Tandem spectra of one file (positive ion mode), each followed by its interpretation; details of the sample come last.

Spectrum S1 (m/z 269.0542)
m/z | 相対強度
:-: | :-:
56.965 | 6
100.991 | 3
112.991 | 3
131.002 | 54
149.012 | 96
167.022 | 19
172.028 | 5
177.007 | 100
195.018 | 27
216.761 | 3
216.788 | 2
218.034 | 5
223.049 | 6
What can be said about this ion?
Likely metal adduct ion. Observed at 52 s.

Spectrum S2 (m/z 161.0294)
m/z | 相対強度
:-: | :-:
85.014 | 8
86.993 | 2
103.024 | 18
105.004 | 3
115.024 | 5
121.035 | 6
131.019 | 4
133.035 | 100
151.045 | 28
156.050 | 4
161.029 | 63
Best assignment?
Probably not a sample metabolite as such: magnesium adduct ion, MgC4H9O5+. Observed at 53 s.

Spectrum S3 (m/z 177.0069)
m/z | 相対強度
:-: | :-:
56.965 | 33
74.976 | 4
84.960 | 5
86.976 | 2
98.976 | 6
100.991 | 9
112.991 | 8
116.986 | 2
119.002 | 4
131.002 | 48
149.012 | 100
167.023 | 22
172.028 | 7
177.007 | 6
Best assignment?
Probably not a sample metabolite as such: calcium adduct ion, CaC4H9O5+. Observed at 53 s.

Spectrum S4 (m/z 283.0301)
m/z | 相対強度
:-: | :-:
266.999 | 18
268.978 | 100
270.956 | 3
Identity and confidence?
Likely inorganic or metal-containing ion. Observed at 58 s.

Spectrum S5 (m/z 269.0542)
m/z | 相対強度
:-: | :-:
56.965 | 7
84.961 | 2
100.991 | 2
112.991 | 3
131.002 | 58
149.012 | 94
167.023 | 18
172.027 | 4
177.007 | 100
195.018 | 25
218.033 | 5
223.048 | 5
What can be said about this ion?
Likely metal adduct ion. Observed at 46 s.

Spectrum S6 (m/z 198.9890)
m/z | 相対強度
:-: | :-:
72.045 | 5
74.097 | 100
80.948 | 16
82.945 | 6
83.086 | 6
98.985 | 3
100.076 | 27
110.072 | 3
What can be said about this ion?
No formula scored well. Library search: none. Observed at 57 s.

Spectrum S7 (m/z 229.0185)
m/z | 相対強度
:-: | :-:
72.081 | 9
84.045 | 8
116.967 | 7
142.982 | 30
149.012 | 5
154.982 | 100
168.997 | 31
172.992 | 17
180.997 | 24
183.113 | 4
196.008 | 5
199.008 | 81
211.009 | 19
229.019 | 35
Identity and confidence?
Losses from the precursor: H2O to 211.009, CH2O to 199.008, C2H4O2 to 168.997. No formula scored well. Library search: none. Observed at 60 s.

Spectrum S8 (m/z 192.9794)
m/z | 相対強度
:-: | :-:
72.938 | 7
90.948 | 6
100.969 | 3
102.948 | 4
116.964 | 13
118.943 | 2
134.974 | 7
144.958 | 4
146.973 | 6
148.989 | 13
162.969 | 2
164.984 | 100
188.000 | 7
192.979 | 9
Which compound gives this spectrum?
Likely inorganic or metal-containing ion. Observed at 49 s.

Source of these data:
MS platform: Q Exactive HF
Preparation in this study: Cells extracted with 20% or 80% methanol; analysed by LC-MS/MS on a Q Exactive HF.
Medium: BG11
Run type: medium control
Extract: 20% methanol
Data set: Non-targeted metabolomics of Escherichia coli and Synechococcus elongatus cell extract WT and deltacutA mutant
Tags: CutA, PII-like
